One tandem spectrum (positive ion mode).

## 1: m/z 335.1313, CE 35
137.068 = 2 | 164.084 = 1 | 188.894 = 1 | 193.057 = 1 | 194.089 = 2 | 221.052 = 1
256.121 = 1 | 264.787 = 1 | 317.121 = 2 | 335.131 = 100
[M+Na]+ of C13H20N4O5; a weak lead is NC(=O)C1CCCN1C(=O)C(CO)NC(=O)C1CCC(=O)N1 or something close to it. (p = 0.64). It comes off at 7.7 min.
Ranked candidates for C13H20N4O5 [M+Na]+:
  NC(=O)C1CCCN1C(=O)C(CO)NC(=O)C1CCC(=O)N1: 0.64
  other: 0.36

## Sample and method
Sample origin: Homo sapiens
Acquired on: Obitrap ID-X Tribrid
Study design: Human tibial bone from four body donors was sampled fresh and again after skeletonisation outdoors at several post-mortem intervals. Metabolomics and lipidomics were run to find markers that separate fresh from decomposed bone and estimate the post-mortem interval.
Decomposition stage: Fresh
Method: HILIC, positive ESI, metabolomics
Clinical group: deceased body donor
Time: 2-10 days (fresh, pre-placement)
Material: tibial bone
Study: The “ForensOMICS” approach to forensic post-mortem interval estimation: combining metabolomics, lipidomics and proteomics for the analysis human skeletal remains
